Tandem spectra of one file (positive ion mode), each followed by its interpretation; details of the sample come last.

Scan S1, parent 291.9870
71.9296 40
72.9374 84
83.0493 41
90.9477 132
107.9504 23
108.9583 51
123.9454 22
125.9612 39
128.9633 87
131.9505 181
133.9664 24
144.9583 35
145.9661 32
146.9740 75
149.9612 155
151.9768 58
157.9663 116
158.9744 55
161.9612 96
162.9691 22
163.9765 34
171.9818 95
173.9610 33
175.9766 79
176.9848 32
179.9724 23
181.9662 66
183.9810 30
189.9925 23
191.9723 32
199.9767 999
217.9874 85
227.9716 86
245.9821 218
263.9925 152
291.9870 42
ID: Reads as inorganic or metal-containing ion. Estimated probability 0.80. RT = 1.8 min

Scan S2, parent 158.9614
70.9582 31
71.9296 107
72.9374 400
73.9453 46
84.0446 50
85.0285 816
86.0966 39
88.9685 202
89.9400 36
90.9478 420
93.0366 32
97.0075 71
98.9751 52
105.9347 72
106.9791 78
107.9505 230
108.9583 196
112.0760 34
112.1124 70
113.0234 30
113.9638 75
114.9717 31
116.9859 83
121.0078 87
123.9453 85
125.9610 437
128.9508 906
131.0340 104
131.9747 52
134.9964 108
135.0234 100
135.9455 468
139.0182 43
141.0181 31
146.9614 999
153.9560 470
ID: Reads as inorganic or metal-containing ion. Estimated probability 0.80. RT = 1.9 min

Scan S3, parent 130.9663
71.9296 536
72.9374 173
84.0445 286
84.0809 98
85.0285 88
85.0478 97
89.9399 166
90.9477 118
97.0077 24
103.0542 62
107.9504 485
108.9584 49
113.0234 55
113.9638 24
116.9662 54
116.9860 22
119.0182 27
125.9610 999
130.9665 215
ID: Reads as inorganic or metal-containing ion. Estimated probability 0.80. RT = 1.5 min

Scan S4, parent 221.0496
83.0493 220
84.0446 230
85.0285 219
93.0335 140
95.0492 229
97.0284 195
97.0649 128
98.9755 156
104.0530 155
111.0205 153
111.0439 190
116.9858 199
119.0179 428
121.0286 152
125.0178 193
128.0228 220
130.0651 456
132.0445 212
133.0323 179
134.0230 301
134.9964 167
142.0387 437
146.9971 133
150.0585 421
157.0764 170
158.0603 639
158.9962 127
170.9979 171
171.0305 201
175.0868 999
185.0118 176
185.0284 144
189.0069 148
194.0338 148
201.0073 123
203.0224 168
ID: Mass differences fit 2 H2O to 185.0284. By mass alone: 157.0764 C10H9N2+, 130.0651 C9H8N+, 97.0649 C6H9O+, 95.0492 C6H7O+, 93.0335 C6H5O+, 85.0285 C4H5O2+, 83.0493 C5H7O+. Possible markers: 130.0651 (indole methylene). Formula: undetermined. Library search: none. RT = 1.8 min

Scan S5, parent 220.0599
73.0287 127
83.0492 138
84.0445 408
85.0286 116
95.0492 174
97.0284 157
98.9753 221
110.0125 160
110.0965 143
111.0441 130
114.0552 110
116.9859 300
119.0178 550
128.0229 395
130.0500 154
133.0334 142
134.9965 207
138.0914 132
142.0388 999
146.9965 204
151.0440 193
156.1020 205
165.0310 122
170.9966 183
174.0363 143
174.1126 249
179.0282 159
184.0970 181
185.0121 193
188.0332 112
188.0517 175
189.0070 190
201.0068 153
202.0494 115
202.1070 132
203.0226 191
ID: Mass differences fit H2O to 202.0494, CH4O to 188.0332. By mass alone: 130.0500 C5H8NO3+, 114.0552 C5H8NO2+, 111.0441 C6H7O2+, 97.0284 C5H5O2+, 95.0492 C6H7O+, 85.0286 C4H5O2+, 84.0445 C4H6NO+, 83.0492 C5H7O+, 73.0287 C3H5O2+. Possible markers: 84.0445 (glutamate or glutamine fragment). Formula: undetermined. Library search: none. RT = 1.8 min

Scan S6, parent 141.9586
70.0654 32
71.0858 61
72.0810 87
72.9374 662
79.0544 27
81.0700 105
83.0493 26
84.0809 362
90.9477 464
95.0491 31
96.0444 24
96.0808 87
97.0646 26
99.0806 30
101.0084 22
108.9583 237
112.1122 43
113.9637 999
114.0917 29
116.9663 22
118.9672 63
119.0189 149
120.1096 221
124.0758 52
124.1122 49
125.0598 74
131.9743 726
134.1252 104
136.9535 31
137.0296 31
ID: Reads as inorganic or metal-containing ion. Estimated probability 0.80. RT = 1.7 min

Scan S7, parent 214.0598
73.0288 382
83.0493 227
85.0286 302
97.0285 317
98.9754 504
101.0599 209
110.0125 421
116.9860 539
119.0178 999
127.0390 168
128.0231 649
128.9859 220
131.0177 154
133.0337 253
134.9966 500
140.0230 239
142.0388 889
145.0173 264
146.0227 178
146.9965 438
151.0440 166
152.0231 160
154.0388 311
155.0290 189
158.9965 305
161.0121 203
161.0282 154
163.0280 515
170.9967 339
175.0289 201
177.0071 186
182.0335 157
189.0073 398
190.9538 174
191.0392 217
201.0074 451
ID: Mass differences fit CH4O to 182.0335, C2H4O2 to 154.0388. By mass alone: 97.0285 C5H5O2+, 85.0286 C4H5O2+, 83.0493 C5H7O+, 73.0288 C3H5O2+. Formula: undetermined. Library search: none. RT = 1.9 min

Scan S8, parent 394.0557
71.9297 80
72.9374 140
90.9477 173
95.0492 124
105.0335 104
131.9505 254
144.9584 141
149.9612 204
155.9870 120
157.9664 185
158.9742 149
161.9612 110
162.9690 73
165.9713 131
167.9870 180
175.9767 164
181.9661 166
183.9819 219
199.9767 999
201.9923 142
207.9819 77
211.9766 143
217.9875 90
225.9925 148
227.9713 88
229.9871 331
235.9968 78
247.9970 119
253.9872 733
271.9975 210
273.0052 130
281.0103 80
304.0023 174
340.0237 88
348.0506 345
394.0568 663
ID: Reads as inorganic or metal-containing ion. Estimated probability 0.80. RT = 1.7 min

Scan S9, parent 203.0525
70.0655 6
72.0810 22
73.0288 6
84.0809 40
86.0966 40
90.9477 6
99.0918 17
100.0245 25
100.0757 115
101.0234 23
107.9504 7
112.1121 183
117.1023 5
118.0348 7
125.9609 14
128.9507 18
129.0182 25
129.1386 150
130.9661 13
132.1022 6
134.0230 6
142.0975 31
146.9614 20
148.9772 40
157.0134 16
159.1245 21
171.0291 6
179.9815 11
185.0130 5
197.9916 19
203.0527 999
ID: By mass alone: 157.0134 C6H5O5+. Formula: undetermined. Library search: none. RT = 1.7 min

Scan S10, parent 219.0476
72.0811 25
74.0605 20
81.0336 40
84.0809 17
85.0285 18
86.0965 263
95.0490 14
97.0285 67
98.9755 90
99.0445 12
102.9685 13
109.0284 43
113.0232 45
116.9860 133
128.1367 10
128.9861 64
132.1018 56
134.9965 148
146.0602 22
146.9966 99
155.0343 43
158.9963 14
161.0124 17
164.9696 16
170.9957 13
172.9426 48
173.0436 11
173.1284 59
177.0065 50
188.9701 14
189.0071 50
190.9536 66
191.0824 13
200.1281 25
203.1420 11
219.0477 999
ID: By mass alone: 109.0284 C6H5O2+, 81.0336 C5H5O+. Formula: undetermined. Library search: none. RT = 1.5 min

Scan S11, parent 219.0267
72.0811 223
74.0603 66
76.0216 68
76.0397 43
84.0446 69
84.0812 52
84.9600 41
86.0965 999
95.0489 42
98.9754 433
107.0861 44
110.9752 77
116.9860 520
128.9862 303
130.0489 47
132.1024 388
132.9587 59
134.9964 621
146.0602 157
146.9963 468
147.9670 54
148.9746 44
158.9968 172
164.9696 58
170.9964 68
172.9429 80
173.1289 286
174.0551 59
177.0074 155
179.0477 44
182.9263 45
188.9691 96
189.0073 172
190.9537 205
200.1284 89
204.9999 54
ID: By mass alone: 84.0446 C4H6NO+, 74.0603 C3H8NO+. Formula: undetermined. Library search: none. RT = 1.5 min

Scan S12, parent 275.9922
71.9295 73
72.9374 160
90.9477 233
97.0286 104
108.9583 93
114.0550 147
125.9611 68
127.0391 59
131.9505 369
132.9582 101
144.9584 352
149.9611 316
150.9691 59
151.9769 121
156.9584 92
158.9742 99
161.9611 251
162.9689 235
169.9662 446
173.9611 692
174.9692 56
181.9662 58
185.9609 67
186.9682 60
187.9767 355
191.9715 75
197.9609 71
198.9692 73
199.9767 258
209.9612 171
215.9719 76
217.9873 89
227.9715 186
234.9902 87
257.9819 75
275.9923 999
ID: Reads as inorganic or metal-containing ion. Estimated probability 0.80. RT = 1.5 min

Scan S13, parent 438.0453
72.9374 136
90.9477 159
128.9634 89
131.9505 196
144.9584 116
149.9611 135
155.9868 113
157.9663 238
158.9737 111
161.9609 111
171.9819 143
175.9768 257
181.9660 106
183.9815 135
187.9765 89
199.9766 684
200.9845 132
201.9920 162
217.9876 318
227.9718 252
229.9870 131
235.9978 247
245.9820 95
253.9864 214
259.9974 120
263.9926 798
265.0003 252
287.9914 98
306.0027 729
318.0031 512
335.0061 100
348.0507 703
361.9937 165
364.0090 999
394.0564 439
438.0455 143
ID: Likely iron adduct ion: FeC14H22O12+. Estimated probability 0.84. RT = 1.7 min

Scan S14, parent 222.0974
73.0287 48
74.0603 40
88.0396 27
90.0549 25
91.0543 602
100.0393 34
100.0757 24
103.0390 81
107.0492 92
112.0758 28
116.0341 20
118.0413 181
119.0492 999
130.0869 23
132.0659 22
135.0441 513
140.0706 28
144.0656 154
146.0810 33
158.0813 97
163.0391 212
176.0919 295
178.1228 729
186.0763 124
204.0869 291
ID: C8H16NO6+; most likely C8H15NO6 as [M+H]+. No structure assigned. RT = 1.7 min

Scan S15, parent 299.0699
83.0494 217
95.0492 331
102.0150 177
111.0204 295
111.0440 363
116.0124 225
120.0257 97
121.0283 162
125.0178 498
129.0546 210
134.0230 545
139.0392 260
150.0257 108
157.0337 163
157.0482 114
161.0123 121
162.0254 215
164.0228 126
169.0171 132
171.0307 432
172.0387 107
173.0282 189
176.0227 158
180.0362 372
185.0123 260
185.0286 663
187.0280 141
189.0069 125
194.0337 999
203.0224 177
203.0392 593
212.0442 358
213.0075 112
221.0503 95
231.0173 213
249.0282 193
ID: By mass alone: 139.0392 C7H7O3+, 129.0546 C6H9O3+, 95.0492 C6H7O+, 83.0494 C5H7O+. Formula: undetermined. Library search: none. RT = 1.8 min

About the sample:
Source: Solanum lycopersicum
Acquired on: Q Exactive
Run details: time: 3 days post planting; method: Scherzo column, positive ESI, Q Exactive; extract: methanol-water (1:1); material: Seedling
Data set: Tomato Endophyte Positive Mode
MassIVE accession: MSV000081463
